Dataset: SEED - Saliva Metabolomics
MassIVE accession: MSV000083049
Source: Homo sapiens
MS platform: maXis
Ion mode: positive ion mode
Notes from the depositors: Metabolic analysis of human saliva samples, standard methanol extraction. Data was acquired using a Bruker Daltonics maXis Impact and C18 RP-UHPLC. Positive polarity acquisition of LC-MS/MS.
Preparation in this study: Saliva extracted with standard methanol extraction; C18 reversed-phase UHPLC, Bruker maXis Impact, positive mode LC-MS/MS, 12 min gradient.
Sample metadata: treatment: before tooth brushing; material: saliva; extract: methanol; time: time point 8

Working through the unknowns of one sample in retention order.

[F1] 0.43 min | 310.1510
m/z 84.0820 (I=21) (C5H10N+);
m/z 88.0389 (I=10) (C3H6NO2+);
m/z 93.0461 (I=9) (C5H5N2+);
m/z 110.0719 (I=100) (C5H8N3+);
m/z 111.0756 (I=11);
m/z 112.0865 (I=10) (C5H10N3+);
m/z 119.0507 (I=10) (C8H7O+);
m/z 134.0747 (I=6);
m/z 136.0766 (I=60) (C8H10NO+);
m/z 140.0809 (I=6);
m/z 143.0567 (I=7) (C4H7N4O2+);
m/z 148.0970 (I=10) (C6H14NO3+);
m/z 156.0665 (I=6) (C7H10NO3+);
m/z 161.0710 (I=6) (C9H9N2O+);
m/z 165.0522 (I=8);
m/z 176.1172 (I=9);
m/z 184.0629 (I=8);
m/z 185.1041 (I=19) (C7H13N4O2+);
m/z 195.0871 (I=7);
m/z 202.0724 (I=7);
m/z 213.1230 (I=19);
m/z 220.0817 (I=14);
m/z 226.1062 (I=8);
m/z 232.1413 (I=12);
m/z 246.1308 (I=9);
m/z 274.1283 (I=12);
m/z 277.1417 (I=6);
m/z 292.1396 (I=8) (C13H18N5O3+ (H2O lost))
Annotation: C13H20N5O4+; most likely C13H19N5O4 as [M+H]+. No structure assigned. A better scan would help confirm this.
Candidates for C13H19N5O4 [M+H]+, with the chance of each: O=C(O)CNC(=O)C(Cc1cnc[nH]1)NC(=O)C1CCCN1: 0.09; NC(Cc1cnc[nH]1)C(=O)NCC(=O)N1CCCC1C(=O)O: 0.03; not listed: 0.88

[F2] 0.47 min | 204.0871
m/z 80.0511 (I=8);
m/z 81.0333 (I=8) (C5H5O+);
m/z 84.0453 (I=16) (C4H6NO+);
m/z 96.0448 (I=56) (C5H6NO+);
m/z 97.0286 (I=13) (C5H5O2+);
m/z 98.0605 (I=17) (C5H8NO+);
m/z 99.0456 (I=4) (C5H7O2+);
m/z 109.0293 (I=14) (C6H5O2+ (C2H9NO3 lost));
m/z 126.0556 (I=32) (C6H8NO2+ (C2H6O3 lost));
m/z 127.0391 (I=4) (C6H7O3+ (C2H7NO2 lost));
m/z 138.0553 (I=100) (C7H8NO2+ (CH6O3 lost));
m/z 139.0570 (I=5);
m/z 144.0653 (I=42) (C6H10NO3+ (C2H4O2 lost))
Annotation: [M+H-H2O]+ of C8H15NO6; probably N-acetylglucosamine, CC(=O)NC1C(O)OC(CO)C(O)C1O or a near isomer. Likely class: Organooxygen compounds.
Candidates, with the chance of each: N-acetylglucosamine, CC(=O)NC1C(O)OC(CO)C(O)C1O as [M+H-H2O]+: 0.28; N-Acetyl-D-Mannosamine, CC(=O)NC(C=O)C(O)C(O)C(O)CO as [M+H-H2O]+: 0.12; CC(=O)NC1C2OCC(O2)C(O)C1O as [M+H]+: 0.10; CC(=O)NC1C(O)C(O)OC(CO)C1O as [M+H-H2O]+: 0.04; not listed: 0.46

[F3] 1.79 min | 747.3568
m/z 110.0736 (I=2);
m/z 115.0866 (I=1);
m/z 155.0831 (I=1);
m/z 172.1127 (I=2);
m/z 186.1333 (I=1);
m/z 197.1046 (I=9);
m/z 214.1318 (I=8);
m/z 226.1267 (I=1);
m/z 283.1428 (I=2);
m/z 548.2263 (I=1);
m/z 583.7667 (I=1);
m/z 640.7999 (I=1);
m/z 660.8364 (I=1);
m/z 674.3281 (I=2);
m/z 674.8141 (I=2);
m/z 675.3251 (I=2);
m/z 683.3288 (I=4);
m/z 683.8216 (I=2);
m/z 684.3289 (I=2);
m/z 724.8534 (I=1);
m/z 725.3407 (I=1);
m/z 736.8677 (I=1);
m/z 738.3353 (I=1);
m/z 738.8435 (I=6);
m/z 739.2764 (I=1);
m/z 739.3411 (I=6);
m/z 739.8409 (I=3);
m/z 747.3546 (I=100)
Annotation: Fragments with one fitting formula: 172.1127 C12H14N+, 115.0866 C5H11N2O+. Formula: undetermined. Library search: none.
